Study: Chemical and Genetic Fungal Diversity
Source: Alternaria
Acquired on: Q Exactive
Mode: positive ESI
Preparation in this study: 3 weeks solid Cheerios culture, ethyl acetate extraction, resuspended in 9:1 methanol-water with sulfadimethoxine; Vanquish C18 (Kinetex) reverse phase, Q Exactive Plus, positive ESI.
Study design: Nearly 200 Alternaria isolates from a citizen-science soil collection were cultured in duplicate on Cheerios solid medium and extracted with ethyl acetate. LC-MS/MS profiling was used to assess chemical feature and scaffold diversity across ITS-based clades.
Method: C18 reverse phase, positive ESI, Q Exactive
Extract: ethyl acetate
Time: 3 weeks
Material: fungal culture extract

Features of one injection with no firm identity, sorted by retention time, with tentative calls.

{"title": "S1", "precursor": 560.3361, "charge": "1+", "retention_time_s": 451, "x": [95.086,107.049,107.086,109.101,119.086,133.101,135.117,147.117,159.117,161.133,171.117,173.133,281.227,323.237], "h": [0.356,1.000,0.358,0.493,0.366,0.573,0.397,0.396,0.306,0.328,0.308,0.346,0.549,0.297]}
Low-mass fragments fit 119.086 C9H11+, 109.101 C8H13+, 107.086 C8H11+, 107.049 C7H7O+, 95.086 C7H11+. Candidate ion formulas, none certain: C35H46NO5+, score 0.48. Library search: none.

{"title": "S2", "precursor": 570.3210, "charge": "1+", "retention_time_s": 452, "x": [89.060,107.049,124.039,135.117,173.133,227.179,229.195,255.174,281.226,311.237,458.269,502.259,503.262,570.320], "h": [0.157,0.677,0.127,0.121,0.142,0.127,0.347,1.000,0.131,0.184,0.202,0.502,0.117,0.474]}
Neutral losses: C5H8 to 502.259. Low-mass fragments fit 173.133 C13H17+, 124.039 C6H6NO2+, 107.049 C7H7O+, 89.060 C4H9O2+. Formula: undetermined. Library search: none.

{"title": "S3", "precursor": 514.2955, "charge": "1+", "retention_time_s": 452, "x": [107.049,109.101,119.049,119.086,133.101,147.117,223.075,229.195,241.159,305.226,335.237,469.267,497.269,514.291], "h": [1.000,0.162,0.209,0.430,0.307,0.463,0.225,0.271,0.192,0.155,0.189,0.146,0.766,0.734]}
Neutral losses: NH3 to 497.269. Low-mass fragments fit 119.086 C9H11+, 109.101 C8H13+, 107.049 C7H7O+. Candidate ion formulas, none certain: C33H40NO4+, score 0.82; C25H44N3O6S+, score 0.13. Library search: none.

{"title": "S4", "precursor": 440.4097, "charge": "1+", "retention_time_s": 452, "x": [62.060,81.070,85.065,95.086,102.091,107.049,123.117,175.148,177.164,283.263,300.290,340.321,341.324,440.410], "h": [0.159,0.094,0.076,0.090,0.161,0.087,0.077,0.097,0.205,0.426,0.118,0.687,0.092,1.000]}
Ion C27H54NO3+, likely [M+H]+ of C27H53NO3; structure open.
Possible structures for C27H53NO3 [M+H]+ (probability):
CCCCCCCCCCCCCCCC(=O)OCCN1C(C)(C)CC(O)CC1(C)C (in silico) (20%)
something else (80%)

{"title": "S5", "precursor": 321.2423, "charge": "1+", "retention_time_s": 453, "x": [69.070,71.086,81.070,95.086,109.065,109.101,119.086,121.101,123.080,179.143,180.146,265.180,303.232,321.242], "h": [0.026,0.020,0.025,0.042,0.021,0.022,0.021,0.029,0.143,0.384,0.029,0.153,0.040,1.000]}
Neutral losses: H2O to 303.232, C4H8 to 265.180. Tentatively the lipid FA 20:4;O (C20H32O3, [M+H]+).

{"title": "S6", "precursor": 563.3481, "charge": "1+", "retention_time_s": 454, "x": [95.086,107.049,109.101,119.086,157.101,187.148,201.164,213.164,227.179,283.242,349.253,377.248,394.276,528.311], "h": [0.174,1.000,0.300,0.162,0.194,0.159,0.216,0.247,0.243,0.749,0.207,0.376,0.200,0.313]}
Neutral losses: H2O + NH3 to 528.311. Ion C34H47N2O5+, likely [M+NH4]+ of C34H43NO5; structure open.

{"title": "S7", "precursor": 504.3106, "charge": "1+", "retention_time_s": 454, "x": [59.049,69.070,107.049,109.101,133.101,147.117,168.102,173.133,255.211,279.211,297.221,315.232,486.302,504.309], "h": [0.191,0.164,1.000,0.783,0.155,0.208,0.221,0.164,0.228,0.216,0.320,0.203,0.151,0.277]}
Composition C32H42NO4+; not identified further. A better scan would help confirm this.

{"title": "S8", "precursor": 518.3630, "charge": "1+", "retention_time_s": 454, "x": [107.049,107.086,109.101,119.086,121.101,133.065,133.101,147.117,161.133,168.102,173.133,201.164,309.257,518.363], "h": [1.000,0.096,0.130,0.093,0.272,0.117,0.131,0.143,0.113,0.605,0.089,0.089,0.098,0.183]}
Low-mass fragments fit 161.133 C12H17+, 119.086 C9H11+, 109.101 C8H13+, 107.086 C8H11+, 107.049 C7H7O+. Candidate ion formulas, none certain: C34H48NO3+, score 0.83. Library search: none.

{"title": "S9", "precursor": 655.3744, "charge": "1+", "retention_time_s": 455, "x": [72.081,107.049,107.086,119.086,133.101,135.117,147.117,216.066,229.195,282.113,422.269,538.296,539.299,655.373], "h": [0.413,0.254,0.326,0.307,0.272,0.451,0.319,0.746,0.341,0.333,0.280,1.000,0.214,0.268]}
Low-mass fragments fit 119.086 C9H11+, 107.086 C8H11+, 107.049 C7H7O+, 72.081 C4H10N+. Candidate ion formulas, none certain: C40H51N2O6+, score 0.24. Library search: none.

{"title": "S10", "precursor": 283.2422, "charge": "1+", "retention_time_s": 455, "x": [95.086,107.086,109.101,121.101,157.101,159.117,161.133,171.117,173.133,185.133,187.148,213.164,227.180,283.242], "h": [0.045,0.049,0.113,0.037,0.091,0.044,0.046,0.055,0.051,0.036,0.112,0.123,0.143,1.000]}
Neutral losses: C4H8 to 227.180. Best ion formula, uncertain: C21H31+.

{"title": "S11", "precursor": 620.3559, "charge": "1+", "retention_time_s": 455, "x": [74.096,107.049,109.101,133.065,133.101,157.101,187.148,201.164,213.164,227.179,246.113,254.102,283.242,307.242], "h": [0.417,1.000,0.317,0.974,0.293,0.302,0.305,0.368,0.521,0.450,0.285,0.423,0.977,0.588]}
Low-mass fragments fit 157.101 C12H13+, 109.101 C8H13+, 107.049 C7H7O+, 74.096 C4H12N+. Formula: undetermined. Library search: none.

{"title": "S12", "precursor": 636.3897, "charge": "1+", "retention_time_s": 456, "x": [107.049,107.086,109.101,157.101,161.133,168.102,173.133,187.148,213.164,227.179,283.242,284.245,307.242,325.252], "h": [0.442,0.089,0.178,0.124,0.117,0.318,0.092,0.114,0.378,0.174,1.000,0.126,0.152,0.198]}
Low-mass fragments fit 168.102 C9H14NO2+, 161.133 C12H17+, 157.101 C12H13+, 109.101 C8H13+, 107.049 C7H7O+. Candidate ion formulas, none certain: C38H54NO7+, score 0.69. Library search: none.

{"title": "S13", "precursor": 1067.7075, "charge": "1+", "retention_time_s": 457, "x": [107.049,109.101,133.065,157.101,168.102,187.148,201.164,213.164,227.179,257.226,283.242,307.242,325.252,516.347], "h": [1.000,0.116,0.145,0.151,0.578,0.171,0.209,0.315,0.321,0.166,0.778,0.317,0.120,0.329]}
Low-mass fragments fit 157.101 C12H13+, 109.101 C8H13+, 107.049 C7H7O+. Formula: undetermined. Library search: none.

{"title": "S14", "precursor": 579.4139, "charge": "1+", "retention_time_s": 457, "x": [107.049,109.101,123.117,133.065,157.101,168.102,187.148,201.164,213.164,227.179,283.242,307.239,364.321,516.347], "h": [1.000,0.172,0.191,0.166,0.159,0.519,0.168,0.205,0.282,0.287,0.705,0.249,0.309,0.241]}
Low-mass fragments fit 157.101 C12H13+, 123.117 C9H15+, 109.101 C8H13+, 107.049 C7H7O+. Formula: undetermined. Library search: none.

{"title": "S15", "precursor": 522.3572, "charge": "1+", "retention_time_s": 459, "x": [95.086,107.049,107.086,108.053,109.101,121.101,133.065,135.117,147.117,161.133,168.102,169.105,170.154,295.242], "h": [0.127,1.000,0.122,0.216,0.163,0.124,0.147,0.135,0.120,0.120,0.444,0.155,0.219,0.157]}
Best ion formula, uncertain: C33H48NO4+.

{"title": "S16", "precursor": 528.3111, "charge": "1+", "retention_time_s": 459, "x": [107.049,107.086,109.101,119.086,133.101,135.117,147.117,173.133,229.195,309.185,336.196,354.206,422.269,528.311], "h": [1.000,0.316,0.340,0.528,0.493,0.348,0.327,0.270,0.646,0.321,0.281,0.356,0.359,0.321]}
Best ion formula, uncertain: C34H42NO4+.
Possible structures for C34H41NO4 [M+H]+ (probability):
C=CC(C)=CC1(C)C=C(C)C2C3CC(C)CC(C)C3C3Oc4ccc(cc4)CC4C(=O)NC(=O)C4C(=O)C1C32 (14%)
C=CC(C)=CC1(C)C=C(C)C2C3CC(C)CC(C)C3C3Oc4ccc(cc4)CC4(O)C=C(C(=O)N4)C(=O)C1C32 (10%)
Phomapyrrolidone B, CC1=CC2(C)C(=C(C)C3C4CC(C)CC(C)C4C4Oc5ccc(cc5)CC5C(O)=NC(=O)C5C(=O)C2C43)C1C (8%)
CC1=CC2(C)C(=C(C)C3C4CC(C)CC(C)C4C4Oc5ccc(cc5)CC5(O)C=C(C(=O)C2C43)C(O)=N5)C1C (3%)
something else (65%)

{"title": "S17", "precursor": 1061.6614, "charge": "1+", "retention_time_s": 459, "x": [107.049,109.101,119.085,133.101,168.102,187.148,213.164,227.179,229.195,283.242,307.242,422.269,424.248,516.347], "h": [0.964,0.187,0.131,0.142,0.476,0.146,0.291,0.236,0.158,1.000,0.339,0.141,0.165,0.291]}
Low-mass fragments fit 119.085 C9H11+, 109.101 C8H13+, 107.049 C7H7O+. Formula: undetermined. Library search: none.

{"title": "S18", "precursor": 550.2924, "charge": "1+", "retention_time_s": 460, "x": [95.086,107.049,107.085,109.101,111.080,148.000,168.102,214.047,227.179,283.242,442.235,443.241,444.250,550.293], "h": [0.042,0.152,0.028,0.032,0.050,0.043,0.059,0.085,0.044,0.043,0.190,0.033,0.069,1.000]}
Best ion formula, uncertain: C34H41NNaO4+. Another ion of the same compound would help confirm this.

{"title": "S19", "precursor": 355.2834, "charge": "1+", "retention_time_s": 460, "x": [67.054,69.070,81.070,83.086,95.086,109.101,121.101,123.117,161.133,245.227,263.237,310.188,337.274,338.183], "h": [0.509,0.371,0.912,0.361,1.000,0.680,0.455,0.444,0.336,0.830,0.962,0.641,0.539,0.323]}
Neutral losses: H2O to 337.274. Ion C21H39O4+, likely [M+H]+ of C21H38O4; structure open.

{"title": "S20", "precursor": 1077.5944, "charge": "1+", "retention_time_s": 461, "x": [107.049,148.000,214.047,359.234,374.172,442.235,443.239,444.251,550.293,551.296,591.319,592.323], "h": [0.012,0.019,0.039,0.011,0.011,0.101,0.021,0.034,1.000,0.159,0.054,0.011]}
Best ion formula, uncertain: C68H82N2NaO8+. Another ion of the same compound would help confirm this. Much of the strong signal is not assigned to this ion.

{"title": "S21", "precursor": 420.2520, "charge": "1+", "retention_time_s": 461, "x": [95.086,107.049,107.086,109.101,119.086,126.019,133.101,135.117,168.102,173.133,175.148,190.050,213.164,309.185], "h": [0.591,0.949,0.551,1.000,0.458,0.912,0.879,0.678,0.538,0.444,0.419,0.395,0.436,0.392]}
Best ion formula, uncertain: C27H34NO3+. Another ion of the same compound would help confirm this.

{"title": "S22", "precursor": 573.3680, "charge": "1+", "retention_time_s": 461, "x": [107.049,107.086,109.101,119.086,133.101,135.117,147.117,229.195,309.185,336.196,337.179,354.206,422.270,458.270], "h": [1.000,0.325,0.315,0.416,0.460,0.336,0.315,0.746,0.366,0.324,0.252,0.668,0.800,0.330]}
Low-mass fragments fit 119.086 C9H11+, 109.101 C8H13+, 107.086 C8H11+, 107.049 C7H7O+. Candidate ion formulas, none certain: C36H49N2O4+, score 0.36. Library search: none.

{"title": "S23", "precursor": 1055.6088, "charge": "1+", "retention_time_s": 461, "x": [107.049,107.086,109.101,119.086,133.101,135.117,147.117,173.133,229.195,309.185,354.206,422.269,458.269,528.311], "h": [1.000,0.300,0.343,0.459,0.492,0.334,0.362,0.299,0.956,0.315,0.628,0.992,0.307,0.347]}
Low-mass fragments fit 173.133 C13H17+, 119.086 C9H11+, 109.101 C8H13+, 107.086 C8H11+, 107.049 C7H7O+. Formula: undetermined. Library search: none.

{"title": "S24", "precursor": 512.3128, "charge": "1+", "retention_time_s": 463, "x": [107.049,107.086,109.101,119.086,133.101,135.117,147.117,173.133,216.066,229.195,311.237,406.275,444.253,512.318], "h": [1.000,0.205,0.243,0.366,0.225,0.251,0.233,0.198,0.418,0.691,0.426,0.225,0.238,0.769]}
Low-mass fragments fit 173.133 C13H17+, 119.086 C9H11+, 109.101 C8H13+, 107.086 C8H11+, 107.049 C7H7O+. Candidate ion formulas, none certain: C27H47NO6P+, score 0.89; C29H42N3O5+, score 0.09. If right, neutral C27H46NO6P, [M+H]+. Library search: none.

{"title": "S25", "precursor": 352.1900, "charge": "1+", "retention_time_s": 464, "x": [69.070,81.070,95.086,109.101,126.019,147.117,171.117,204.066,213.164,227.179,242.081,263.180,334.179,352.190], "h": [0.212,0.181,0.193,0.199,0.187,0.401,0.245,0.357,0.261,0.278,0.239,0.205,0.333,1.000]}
Neutral losses: H2O to 334.179. Best ion formula, uncertain: C22H26NO3+.

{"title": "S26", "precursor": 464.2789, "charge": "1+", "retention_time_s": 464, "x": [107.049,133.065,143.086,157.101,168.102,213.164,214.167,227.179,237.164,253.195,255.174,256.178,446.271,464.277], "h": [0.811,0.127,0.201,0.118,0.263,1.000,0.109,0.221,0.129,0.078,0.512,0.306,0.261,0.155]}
Low-mass fragments fit 157.101 C12H13+, 143.086 C11H11+, 107.049 C7H7O+. Candidate ion formulas, none certain: C21H42N3O6S+, score 0.11. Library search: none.

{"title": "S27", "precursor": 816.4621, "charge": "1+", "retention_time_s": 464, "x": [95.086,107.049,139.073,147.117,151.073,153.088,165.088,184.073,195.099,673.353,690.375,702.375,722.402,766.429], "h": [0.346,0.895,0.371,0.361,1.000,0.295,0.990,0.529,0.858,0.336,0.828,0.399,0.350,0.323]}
Low-mass fragments fit 107.049 C7H7O+, 95.086 C7H11+. Formula: undetermined. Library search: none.

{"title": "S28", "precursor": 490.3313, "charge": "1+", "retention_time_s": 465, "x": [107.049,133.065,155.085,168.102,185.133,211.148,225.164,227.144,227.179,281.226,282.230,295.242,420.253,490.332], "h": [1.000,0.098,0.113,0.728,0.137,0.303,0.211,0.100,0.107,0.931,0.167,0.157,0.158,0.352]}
Low-mass fragments fit 155.085 C12H11+, 107.049 C7H7O+. Candidate ion formulas, none certain: C32H44NO3+, score 0.87. If right, neutral C32H43NO3, [M+H]+. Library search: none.

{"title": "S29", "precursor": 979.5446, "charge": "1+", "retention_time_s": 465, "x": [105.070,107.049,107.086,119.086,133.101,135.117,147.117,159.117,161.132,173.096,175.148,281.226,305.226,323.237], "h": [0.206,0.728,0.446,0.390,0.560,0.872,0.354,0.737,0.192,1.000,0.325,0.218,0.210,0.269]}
Low-mass fragments fit 159.117 C12H15+, 119.086 C9H11+, 107.086 C8H11+, 107.049 C7H7O+, 105.070 C8H9+. Formula: undetermined. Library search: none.
